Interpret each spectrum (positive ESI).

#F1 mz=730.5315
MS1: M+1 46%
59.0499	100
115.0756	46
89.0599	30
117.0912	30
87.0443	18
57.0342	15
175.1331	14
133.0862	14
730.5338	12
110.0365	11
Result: C36H76NO13+; most likely C36H72O13 as [M+NH4]+. No structure assigned. Estimated probability 0.78. RT = 13.4 min CE 30.
Candidates for C36H72O13 [M+NH4]+, with the chance of each: CC(O)COC(C)COC(C)COC(C)COC(C)COC(C)COC(C)COC(C)COC(C)COC(C)COC(C)COCC1CO1 (in silico): 0.11; CC(CO)OCC(C)OCC(C)OCC(C)OCC(C)OCC(C)OCC(C)OCC(C)OCC(C)OCC(C)OCC(C)OCC1CO1 (in silico): 0.03; none of these: 0.86
Fragment ions: 730.5338: C36H76NO13+ (precursor); 175.1331: C9H19O3+; 133.0862: C6H13O3+; 117.0912: C6H13O2+; 115.0756: C6H11O2+; 110.0365: C6H6O2+•; 89.0599: C4H9O2+; 87.0443: C4H7O2+; 59.0499: C3H7O+; 57.0342: C3H5O+

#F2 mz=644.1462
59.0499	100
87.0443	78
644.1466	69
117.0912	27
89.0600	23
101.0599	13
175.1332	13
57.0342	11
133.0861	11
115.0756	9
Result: Low-mass fragments fit 133.0861 C6H13O3+, 117.0912 C6H13O2+, 115.0756 C6H11O2+, 101.0599 C5H9O2+, 89.0600 C4H9O2+, 87.0443 C4H7O2+, 59.0499 C3H7O+, 57.0342 C3H5O+. The spectrum may be mixed. RT = 13.4 min CE 30.

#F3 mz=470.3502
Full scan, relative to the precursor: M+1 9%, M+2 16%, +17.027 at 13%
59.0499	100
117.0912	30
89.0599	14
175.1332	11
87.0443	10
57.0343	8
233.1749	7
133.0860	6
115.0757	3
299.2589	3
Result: Best ion formula, uncertain: C23H50NO8+. What was isolated is the M+2 isotope of that ion. Estimated probability 0.73. RT = 13.4 min CE 30.

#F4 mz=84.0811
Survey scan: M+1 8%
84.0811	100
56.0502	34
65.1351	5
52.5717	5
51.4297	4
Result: Composition C5H10N+; not identified further. This scan alone may not settle the call. Estimated probability 0.98. RT = 13.4 min CE 30.
Candidates for C5H9N [M+H]+, with the chance of each: 1,2,3,6-Tetrahydropyridine, C1=CCNCC1: 0.24; 2-ethylidenecyclopropan-1-amine, CC=C1CC1N: 0.04; 2-Methylbutyronitrile, CCC(C)C#N: 0.03; none of these: 0.69
Fragment ions: 84.0811: C5H10N+ (precursor); 56.0502: C3H6N+ (loss of C2H4)

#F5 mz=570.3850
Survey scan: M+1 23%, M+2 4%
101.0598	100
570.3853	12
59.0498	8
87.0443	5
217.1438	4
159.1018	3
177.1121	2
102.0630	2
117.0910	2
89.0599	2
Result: Best ion formula, uncertain: C27H56NO11+. Estimated probability 0.50. RT = 13.4 min CE 30.
Fragment ions: 570.3853: C27H56NO11+ (precursor); 101.0598: C5H9O2+; 87.0443: C4H7O2+; 59.0498: C3H7O+

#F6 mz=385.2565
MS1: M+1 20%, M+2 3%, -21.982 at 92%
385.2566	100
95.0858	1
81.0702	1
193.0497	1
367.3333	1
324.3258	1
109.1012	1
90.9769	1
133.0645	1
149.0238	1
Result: C19H38NaO6+; most likely C19H38O6 as [M+Na]+. No structure assigned. Another ion of the same compound would help confirm this. Estimated probability 0.84. RT = 13.4 min CE 30.
Fragment ions: 385.2566: C19H38NaO6+ (precursor); 133.0645: C9H9O+; 109.1012: C8H13+; 95.0858: C7H11+; 81.0702: C6H9+

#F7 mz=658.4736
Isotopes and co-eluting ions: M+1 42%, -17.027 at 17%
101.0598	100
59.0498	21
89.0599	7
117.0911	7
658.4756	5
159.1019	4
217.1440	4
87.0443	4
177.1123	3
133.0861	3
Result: C32H68NO12+; most likely C32H64O12 as [M+NH4]+. No structure assigned. Estimated probability 0.74. RT = 13.4 min CE 30.
Candidates for C32H64O12 [M+NH4]+, with the chance of each: CC(=O)OC(C)COC(C)COC(C)COC(C)COC(C)COC(C)COC(C)COC(C)COC(C)COC(C)CO (in silico): 0.06; CC(=O)OCC(C)OCC(C)OCC(C)OCC(C)OCC(C)OCC(C)OCC(C)OCC(C)OCC(C)OCC(C)O (in silico): 0.04; CCC(=O)OCCOCC(C)OCC(C)OCC(C)OCC(C)OCC(C)OCC(C)OCC(C)OCC(C)OCC(C)O (in silico): 0.03; none of these: 0.87
Fragment ions: 658.4756: C32H68NO12+ (precursor); 217.1440: C11H21O4+; 159.1019: C8H15O3+; 117.0911: C6H13O2+; 101.0598: C5H9O2+; 89.0599: C4H9O2+; 59.0498: C3H7O+

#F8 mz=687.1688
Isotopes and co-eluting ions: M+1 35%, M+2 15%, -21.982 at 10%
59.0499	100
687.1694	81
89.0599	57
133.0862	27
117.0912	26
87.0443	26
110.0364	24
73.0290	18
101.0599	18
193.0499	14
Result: Candidate ion formulas, none certain: C29H36O17P+ 0.45; C31H31N2O16+ 0.27; C36H31O14+ 0.11. Low-mass fragments fit 133.0862 C6H13O3+, 117.0912 C6H13O2+, 101.0599 C5H9O2+, 89.0599 C4H9O2+, 87.0443 C4H7O2+, 73.0290 C3H5O2+, 59.0499 C3H7O+. RT = 13.4 min CE 30.

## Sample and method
Instrument: Thermo Scientific Q Exactive Plus
